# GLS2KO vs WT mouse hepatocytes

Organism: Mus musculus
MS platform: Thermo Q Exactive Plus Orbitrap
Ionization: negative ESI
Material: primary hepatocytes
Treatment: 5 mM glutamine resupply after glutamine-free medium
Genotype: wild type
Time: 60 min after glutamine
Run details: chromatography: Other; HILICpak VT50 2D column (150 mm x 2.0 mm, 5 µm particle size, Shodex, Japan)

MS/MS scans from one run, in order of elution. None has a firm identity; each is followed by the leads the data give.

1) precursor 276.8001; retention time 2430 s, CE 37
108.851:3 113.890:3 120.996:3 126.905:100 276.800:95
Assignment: Reads as inorganic or metal-containing ion. (p = 0.65)

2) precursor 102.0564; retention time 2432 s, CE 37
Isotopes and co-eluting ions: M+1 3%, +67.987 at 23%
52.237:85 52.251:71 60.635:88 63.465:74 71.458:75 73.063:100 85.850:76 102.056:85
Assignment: Tentative composition C4H8NO2-. A better scan would help confirm this. Some main peaks are unassigned, so the spectrum may be mixed.

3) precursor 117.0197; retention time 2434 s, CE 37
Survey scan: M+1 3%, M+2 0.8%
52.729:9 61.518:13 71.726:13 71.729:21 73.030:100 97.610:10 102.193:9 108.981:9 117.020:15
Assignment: Ion formula C4H5O4-; adduct and structure open. A better scan would help confirm this. (p = 0.98).
Peak formulas, by exact mass: m/z 117.020 precursor | m/z 73.030 C3H5O2- (CO2 lost)

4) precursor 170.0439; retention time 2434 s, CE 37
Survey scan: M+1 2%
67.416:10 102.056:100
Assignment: Tentative composition C5H9NNaO4-. Another ion of the same compound would help confirm this. (p = 0.81).
Peak formulas, by exact mass: m/z 102.056 C4H8NO2- (CHNaO2 lost)

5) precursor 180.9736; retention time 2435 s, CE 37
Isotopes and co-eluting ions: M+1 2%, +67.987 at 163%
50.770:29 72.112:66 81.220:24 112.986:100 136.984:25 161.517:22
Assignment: Ion formula C3HF3NaO4-; adduct and structure open. Another ion of the same compound would help confirm this. Some main peaks are unassigned, so the spectrum may be mixed.

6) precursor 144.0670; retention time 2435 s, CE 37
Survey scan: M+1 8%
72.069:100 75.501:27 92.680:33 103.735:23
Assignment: Ion formula C6H10NO3-; adduct and structure open. A better scan would help confirm this. Some main peaks are unassigned, so the spectrum may be mixed.

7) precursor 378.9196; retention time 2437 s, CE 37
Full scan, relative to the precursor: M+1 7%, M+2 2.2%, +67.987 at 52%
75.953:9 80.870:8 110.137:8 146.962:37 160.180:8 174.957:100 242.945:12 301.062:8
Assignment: Reads as inorganic or metal-containing ion. (p = 0.80)

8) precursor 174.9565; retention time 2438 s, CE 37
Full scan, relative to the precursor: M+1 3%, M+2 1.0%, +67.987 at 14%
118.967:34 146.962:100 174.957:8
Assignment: Reads as inorganic or metal-containing ion. (p = 0.80)

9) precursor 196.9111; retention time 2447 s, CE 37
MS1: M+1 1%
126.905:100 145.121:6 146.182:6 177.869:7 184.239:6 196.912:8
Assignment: Reads as inorganic or metal-containing ion. (p = 0.65)

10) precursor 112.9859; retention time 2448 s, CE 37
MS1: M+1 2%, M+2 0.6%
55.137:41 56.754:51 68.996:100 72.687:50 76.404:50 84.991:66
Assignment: [M-H]- of C2HF3O2; a weak lead is Trifluoroacetic acid, O=C(O)C(F)(F)F or something close to it. Some main peaks are unassigned, so the spectrum may be mixed.

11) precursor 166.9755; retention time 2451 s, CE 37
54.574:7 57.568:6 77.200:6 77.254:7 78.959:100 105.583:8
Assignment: C3H4O6P-; most likely C3H5O6P as [M-H]-. No structure assigned. A better scan would help confirm this. (p = 0.82).
Structure candidates for C3H5O6P [M-H]-, most likely first: Phosphoenolpyruvate, C=C(OP(=O)(O)O)C(=O)O 32% | Phosphonopyruvate, O=C(O)C(=O)CP(=O)(O)O 3% | other 65%
Peak formulas, by exact mass: m/z 78.959 O3P- (C3H4O3 lost)

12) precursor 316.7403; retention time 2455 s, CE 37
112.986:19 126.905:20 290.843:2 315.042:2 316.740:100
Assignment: Reads as inorganic or metal-containing ion. (p = 0.65)

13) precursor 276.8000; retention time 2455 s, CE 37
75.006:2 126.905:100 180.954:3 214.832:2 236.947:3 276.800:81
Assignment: Reads as inorganic or metal-containing ion. (p = 0.65)

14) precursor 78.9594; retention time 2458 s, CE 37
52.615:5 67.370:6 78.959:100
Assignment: Tentative composition O3P-. Possibly formed in the source.

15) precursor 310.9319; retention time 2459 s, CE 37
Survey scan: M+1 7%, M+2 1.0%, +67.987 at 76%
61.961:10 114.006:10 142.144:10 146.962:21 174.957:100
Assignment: Reads as inorganic or metal-containing ion. (p = 0.65)

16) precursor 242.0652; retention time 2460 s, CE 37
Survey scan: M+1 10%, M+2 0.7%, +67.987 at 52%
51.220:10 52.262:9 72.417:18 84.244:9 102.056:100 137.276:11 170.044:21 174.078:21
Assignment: C8H13NNaO6-; most likely C7H13NO4 as [M-H+HCOONa]-. No structure assigned. Another ion of the same compound would help confirm this. (p = 0.92).
Peak formulas, by exact mass: m/z 174.078 C7H12NO4- (CHNaO2 lost) | m/z 170.044 C5H9NNaO4- (C3H4O2 lost) | m/z 102.056 C4H8NO2-

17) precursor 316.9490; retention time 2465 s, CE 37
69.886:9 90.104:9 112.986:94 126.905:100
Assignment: Reads as inorganic or metal-containing ion. (p = 0.65) The spectrum may be mixed.

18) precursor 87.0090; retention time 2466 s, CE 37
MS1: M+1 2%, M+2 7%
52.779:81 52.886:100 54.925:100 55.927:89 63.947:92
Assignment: Ion formula C3H3O3-; adduct and structure open. Some main peaks are unassigned, so the spectrum may be mixed.

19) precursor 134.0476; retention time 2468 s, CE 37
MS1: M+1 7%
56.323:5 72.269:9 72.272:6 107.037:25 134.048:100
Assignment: C5H4N5-; most likely C5H5N5 as [M-H]-. No structure assigned. A better scan would help confirm this. (p = 0.91).
Structure candidates for C5H5N5 [M-H]-, most likely first: Adenine, Nc1nc[nH]c2ncnc1-2 43% | 1H-Pyrazolo[3,4-d]pyrimidin-4-amine, Nc1ncnc2[nH]ncc12 3% | other 54%
Peak formulas, by exact mass: m/z 134.048 precursor | m/z 107.037 C4H3N4- (HCN lost)

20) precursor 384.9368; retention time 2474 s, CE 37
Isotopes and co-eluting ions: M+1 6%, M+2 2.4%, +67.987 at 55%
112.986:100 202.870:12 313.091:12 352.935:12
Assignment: Reads as inorganic or metal-containing ion. (p = 0.65)

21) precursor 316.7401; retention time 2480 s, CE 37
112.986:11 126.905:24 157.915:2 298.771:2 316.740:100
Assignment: Reads as inorganic or metal-containing ion. (p = 0.65)

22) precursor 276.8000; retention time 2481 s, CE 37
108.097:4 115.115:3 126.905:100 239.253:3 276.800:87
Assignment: Reads as inorganic or metal-containing ion. (p = 0.65)
